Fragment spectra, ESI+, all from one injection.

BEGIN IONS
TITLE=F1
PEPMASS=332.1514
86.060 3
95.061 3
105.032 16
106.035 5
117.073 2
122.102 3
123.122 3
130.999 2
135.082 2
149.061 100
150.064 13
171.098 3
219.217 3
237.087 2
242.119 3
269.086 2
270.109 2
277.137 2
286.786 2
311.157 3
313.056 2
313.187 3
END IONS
[M+NH4]+ of C18H18O5, probably Diethylene glycol dibenzoate, O=C(OCCOCCOC(=O)c1ccccc1)c1ccccc1. Likely class: Benzene and substituted derivatives. This scan alone may not settle the call. Estimated probability 0.86. RT 309 s.
Annotated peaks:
- 149.061: C9H9O2+ (*CCOC(=O)c1ccccc1)
Candidates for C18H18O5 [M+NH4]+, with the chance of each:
- Diethylene glycol dibenzoate, O=C(OCCOCCOC(=O)c1ccccc1)c1ccccc1 (86%)
- none of these (14%)

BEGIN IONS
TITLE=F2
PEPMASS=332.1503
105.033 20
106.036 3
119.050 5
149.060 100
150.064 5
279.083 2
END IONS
Diethylene glycol dibenzoate, O=C(OCCOCCOC(=O)c1ccccc1)c1ccccc1; C18H18O5, [M+NH4]+. No standard was run. Likely class: Benzene and substituted derivatives. This scan alone may not settle the call. Estimated probability 0.91. RT 303 s.
Annotated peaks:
- 105.033: C7H5O+ benzoyl
- 119.050: C8H7O+
- 149.060: C9H9O2+ (*CCOC(=O)c1ccccc1)
Candidates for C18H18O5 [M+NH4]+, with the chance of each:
- Diethylene glycol dibenzoate, O=C(OCCOCCOC(=O)c1ccccc1)c1ccccc1 (91%)
- none of these (9%)

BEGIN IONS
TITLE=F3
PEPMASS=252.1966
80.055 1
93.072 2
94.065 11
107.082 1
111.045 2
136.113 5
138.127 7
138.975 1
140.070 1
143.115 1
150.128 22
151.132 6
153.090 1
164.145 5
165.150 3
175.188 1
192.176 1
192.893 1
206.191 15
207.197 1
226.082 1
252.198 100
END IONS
Precursor loses CH2O2 to 206.191. Ranked ion formulas (unconfirmed): C15H26NO2+ (41% of fragment height). Top candidate: [M+H]+ of C15H25NO2. If C15H26NO2+: assigned ions: 206.191 C14H24N+, 153.090 C9H13O2+, 150.128 C10H16N+, 140.070 C7H10NO2+, 136.113 C9H14N+, 111.045 C6H7O2+, 94.065 C6H8N+. RT 321 s.

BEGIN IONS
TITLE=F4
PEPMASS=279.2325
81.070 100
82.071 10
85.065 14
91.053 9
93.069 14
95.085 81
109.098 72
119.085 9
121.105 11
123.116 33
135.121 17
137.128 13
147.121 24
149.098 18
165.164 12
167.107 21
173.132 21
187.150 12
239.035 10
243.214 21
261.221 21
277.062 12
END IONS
Ion formula C18H31O2+; adduct and structure open. This scan alone may not settle the call. RT 309 s.

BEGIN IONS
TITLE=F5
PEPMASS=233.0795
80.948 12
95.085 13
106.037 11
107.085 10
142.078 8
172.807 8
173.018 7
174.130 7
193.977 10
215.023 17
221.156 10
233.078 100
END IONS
Tentative composition C11H14NaO4+. This scan alone may not settle the call. RT 309 s.

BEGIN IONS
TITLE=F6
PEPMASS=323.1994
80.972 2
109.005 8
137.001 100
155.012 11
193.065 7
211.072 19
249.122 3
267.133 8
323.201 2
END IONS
Ranked ion formulas (unconfirmed): C15H32O5P+ (35% of fragment height). RT 306 s.

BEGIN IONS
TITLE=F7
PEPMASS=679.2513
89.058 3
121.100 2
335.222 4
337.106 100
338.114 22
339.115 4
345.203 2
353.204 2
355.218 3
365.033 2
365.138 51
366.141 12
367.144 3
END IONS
Ranked ion formulas (unconfirmed): C27H43N4O14S+ (86% of fragment height). RT 318 s.

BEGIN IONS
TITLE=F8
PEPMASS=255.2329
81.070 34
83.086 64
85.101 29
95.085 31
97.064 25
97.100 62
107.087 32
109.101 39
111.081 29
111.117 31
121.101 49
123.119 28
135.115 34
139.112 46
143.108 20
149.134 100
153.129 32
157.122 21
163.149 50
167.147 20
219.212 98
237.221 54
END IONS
Ion formula C16H31O2+; adduct and structure open. Estimated probability 1.00. RT 307 s.
Annotated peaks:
- 81.070: C6H9+ (C10H22O2 lost)
- 83.086: C6H11+ (C10H20O2 lost)
- 85.101: C6H13+ (C10H18O2 lost)
- 109.101: C8H13+ (C8H18O2 lost)
- 111.081: C7H11O+ (C9H20O lost)
- 111.117: C8H15+ (C8H16O2 lost)
- 121.101: C9H13+ (C7H18O2 lost)
- 139.112: C9H15O+ (C7H16O lost)
- 143.108: C8H15O2+ (C8H16 lost)
- 157.122: C9H17O2+ (C7H14 lost)
- 219.212: C16H27+ (2 H2O lost)
- 237.221: C16H29O+ (H2O lost)

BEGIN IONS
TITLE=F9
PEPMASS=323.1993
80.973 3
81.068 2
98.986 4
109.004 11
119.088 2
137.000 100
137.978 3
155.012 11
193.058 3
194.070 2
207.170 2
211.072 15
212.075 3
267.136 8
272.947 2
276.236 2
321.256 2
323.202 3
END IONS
Ranked ion formulas (unconfirmed): C15H32O5P+ (30% of fragment height). RT 307 s.

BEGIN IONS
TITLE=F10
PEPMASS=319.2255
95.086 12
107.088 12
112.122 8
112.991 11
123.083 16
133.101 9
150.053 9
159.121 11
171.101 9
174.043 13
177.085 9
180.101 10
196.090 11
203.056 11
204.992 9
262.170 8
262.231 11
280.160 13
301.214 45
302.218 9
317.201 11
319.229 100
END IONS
Precursor loses H2O to 301.214. Fragments with one fitting formula: 133.101 C10H13+, 95.086 C7H11+. RT 312 s.

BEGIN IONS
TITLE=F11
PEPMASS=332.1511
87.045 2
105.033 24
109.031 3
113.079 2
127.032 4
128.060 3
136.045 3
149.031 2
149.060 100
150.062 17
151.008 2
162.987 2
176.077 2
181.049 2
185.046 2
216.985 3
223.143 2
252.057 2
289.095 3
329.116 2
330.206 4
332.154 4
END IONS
[M+NH4]+ of C18H18O5, probably Diethylene glycol dibenzoate, O=C(OCCOCCOC(=O)c1ccccc1)c1ccccc1. Likely class: Benzene and substituted derivatives. This scan alone may not settle the call. Estimated probability 0.89. RT 310 s.
Annotated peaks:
- 105.033: C7H5O+ benzoyl
- 149.060: C9H9O2+ (*CCOC(=O)c1ccccc1)
Candidates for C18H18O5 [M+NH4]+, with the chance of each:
- Diethylene glycol dibenzoate, O=C(OCCOCCOC(=O)c1ccccc1)c1ccccc1 (89%)
- none of these (11%)

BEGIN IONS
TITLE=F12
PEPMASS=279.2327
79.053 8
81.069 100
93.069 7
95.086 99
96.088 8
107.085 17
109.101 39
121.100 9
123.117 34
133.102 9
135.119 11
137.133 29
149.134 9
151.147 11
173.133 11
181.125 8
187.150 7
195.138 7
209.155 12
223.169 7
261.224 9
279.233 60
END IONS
Likely the lipid FA 18:3 (C18H30O2, [M+H]+). Estimated probability 0.83. RT 312 s.
Annotated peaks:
- 81.069: C6H9+ (C12H22O2 lost)
- 93.069: C7H9+ (C11H22O2 lost)
- 95.086: C7H11+ (C11H20O2 lost)
- 107.085: C8H11+ (C10H20O2 lost)
- 109.101: C8H13+ (C10H18O2 lost)
- 123.117: C9H15+ (C9H16O2 lost)
- 133.102: C10H13+ (C8H18O2 lost)
- 137.133: C10H17+ (C8H14O2 lost)
- 151.147: C11H19+ (C7H12O2 lost)
- 195.138: C12H19O2+ (C6H12 lost)
- 209.155: C13H21O2+ (C5H10 lost)
- 223.169: C14H23O2+ (C4H8 lost)
- 279.233: precursor

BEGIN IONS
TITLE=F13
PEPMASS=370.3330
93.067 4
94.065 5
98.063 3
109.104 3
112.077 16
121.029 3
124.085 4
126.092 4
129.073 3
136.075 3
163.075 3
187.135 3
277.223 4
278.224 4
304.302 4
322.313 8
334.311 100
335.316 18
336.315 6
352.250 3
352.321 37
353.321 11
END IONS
Ion formula C22H44NO3+; adduct and structure open. This scan alone may not settle the call. Estimated probability 0.97. RT 302 s.
Annotated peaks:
- 94.065: C6H8N+
- 334.311: C22H40NO+ (2 H2O lost)
- 352.321: C22H42NO2+ (H2O lost)

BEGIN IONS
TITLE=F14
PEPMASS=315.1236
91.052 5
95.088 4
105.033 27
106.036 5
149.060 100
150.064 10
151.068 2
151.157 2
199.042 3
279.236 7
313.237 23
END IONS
Tentative composition C18H19O5+. This scan alone may not settle the call. Estimated probability 0.89. RT 312 s.
Annotated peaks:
- 105.033: C7H5O+
- 149.060: C9H9O2+ (C9H10O3 lost)
Candidates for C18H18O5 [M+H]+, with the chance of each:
- Diethylene glycol dibenzoate, O=C(OCCOCCOC(=O)c1ccccc1)c1ccccc1 (14%)
- none of these (86%)

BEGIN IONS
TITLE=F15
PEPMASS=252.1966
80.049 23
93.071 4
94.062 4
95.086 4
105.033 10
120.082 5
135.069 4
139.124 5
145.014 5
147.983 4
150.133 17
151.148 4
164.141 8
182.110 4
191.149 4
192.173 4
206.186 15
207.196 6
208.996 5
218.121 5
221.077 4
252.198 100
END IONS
Fragments with one fitting formula: 151.148 C11H19+, 95.086 C7H11+. RT 322 s.

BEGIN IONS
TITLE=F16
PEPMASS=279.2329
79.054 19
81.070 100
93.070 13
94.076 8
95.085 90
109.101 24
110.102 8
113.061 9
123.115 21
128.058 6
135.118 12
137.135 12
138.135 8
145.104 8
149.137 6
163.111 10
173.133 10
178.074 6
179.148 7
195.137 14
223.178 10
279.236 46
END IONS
Ion formula C18H31O2+; adduct and structure open. This scan alone may not settle the call. Estimated probability 0.97. RT 311 s.
Annotated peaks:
- 79.054: C6H7+
- 81.070: C6H9+ (C12H22O2 lost)
- 93.070: C7H9+ (C11H22O2 lost)
- 95.085: C7H11+ (C11H20O2 lost)
- 109.101: C8H13+ (C10H18O2 lost)
- 135.118: C10H15+ (C8H16O2 lost)

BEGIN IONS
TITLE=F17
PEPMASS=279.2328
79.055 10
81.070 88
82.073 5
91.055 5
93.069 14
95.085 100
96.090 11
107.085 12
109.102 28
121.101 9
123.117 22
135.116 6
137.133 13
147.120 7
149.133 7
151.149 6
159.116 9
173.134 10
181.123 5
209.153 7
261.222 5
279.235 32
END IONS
Likely the lipid FA 18:3 (C18H30O2, [M+H]+). Estimated probability 0.83. RT 313 s.
Annotated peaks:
- 79.055: C6H7+
- 81.070: C6H9+ (C12H22O2 lost)
- 91.055: C7H7+ (C11H24O2 lost)
- 93.069: C7H9+ (C11H22O2 lost)
- 95.085: C7H11+ (C11H20O2 lost)
- 107.085: C8H11+ (C10H20O2 lost)
- 109.102: C8H13+ (C10H18O2 lost)
- 121.101: C9H13+ (C9H18O2 lost)
- 123.117: C9H15+ (C9H16O2 lost)
- 137.133: C10H17+ (C8H14O2 lost)
- 149.133: C11H17+ (C7H14O2 lost)
- 151.149: C11H19+ (C7H12O2 lost)
- 181.123: C11H17O2+ (C7H14 lost)
- 209.153: C13H21O2+ (C5H10 lost)
- 261.222: C18H29O+ (H2O lost)
- 279.235: precursor

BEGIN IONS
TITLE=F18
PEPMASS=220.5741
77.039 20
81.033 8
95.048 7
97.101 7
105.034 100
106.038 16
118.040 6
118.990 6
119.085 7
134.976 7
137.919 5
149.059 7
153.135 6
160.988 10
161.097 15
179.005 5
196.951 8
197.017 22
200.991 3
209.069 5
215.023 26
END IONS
Unassigned. RT 316 s.

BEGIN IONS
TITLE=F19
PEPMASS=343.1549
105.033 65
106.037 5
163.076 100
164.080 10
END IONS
[M+H]+ of C20H22O5; probably Di(propylene glycol) dibenzoate, CC(COCC(C)OC(=O)c1ccccc1)OC(=O)c1ccccc1 or a near isomer. Likely class: Benzene and substituted derivatives. Estimated probability 0.84. RT 313 s.
Annotated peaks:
- 105.033: C7H5O+
- 163.076: C10H11O2+ (C10H12O3 lost)
Candidates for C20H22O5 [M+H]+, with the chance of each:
- Di(propylene glycol) dibenzoate, CC(COCC(C)OC(=O)c1ccccc1)OC(=O)c1ccccc1 (31%)
- 2-(2-benzoyloxypropoxy)propyl benzoate, CC(COC(=O)c1ccccc1)OCC(C)OC(=O)c1ccccc1 (11%)
- 3-(3-benzoyloxypropoxy)propyl benzoate, O=C(OCCCOCCCOC(=O)c1ccccc1)c1ccccc1 (10%)
- 2-(1-benzoyloxypropan-2-yloxy)propyl benzoate, CC(COC(=O)c1ccccc1)OC(C)COC(=O)c1ccccc1 (9%)
- none of these (39%)

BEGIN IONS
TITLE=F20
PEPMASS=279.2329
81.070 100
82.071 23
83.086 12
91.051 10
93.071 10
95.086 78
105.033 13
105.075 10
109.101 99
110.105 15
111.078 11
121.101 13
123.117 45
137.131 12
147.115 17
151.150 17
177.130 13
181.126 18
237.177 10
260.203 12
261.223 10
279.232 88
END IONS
Ion formula C18H31O2+; adduct and structure open. This scan alone may not settle the call. Estimated probability 0.98. RT 308 s.
Annotated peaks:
- 81.070: C6H9+ (C12H22O2 lost)
- 83.086: C6H11+ (C12H20O2 lost)
- 93.071: C7H9+ (C11H22O2 lost)
- 95.086: C7H11+ (C11H20O2 lost)
- 105.033: C7H5O+ (C11H26O lost)
- 109.101: C8H13+ (C10H18O2 lost)
- 121.101: C9H13+ (C9H18O2 lost)
- 123.117: C9H15+ (C9H16O2 lost)
- 279.232: precursor

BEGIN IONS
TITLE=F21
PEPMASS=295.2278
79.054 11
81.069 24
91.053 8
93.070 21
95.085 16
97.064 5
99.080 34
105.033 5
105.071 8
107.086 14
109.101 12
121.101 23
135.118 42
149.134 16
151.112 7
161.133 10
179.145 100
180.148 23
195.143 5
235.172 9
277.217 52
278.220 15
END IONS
A weak lead: FA 18:3;O, C18H30O3, [M+H]+. Estimated probability 0.51. RT 322 s.
Annotated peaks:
- 79.054: C6H7+
- 81.069: C6H9+
- 93.070: C7H9+
- 95.085: C7H11+
- 97.064: C6H9O+ (C12H22O2 lost)
- 99.080: C6H11O+ (C12H20O2 lost)
- 105.033: C7H5O+ (C11H26O2 lost)
- 105.071: C8H9+ (C10H22O3 lost)
- 107.086: C8H11+ (C10H20O3 lost)
- 109.101: C8H13+ (C10H18O3 lost)
- 121.101: C9H13+ (C9H18O3 lost)
- 135.118: C10H15+ (C8H16O3 lost)
- 149.134: C11H17+ (C7H14O3 lost)
- 151.112: C10H15O+ (C8H16O2 lost)
- 161.133: C12H17+ (C6H14O3 lost)
- 277.217: C18H29O2+ (H2O lost)

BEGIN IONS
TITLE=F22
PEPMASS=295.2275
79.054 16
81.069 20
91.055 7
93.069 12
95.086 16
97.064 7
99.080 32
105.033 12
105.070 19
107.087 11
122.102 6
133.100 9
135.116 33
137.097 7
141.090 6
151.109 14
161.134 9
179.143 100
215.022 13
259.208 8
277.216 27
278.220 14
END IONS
Ion formula C18H31O3+; adduct and structure open. This scan alone may not settle the call. Estimated probability 0.98. RT 321 s.
Annotated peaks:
- 79.054: C6H7+
- 91.055: C7H7+
- 95.086: C7H11+
- 97.064: C6H9O+ (C12H22O2 lost)
- 99.080: C6H11O+ (C12H20O2 lost)
- 105.070: C8H9+ (C10H22O3 lost)
- 135.116: C10H15+ (C8H16O3 lost)
- 137.097: C9H13O+ (C9H18O2 lost)
- 179.143: C12H19O+ (C6H12O2 lost)
- 277.216: C18H29O2+ (H2O lost)

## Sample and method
Species: Homo sapiens
Mass spectrometer: maXis
Study design: Fecal metabolomics of infants, comparing those who responded to rotavirus vaccine with those who did not. Stool extracts were profiled by untargeted LC-MS/MS alongside blanks and pooled QC samples.
Cesarean delivery: No
Extract: 90% ethanol
Clinical group: rotavirus vaccine non-responder
Treatment: antibiotic use: <1 week
Material: stool
Title: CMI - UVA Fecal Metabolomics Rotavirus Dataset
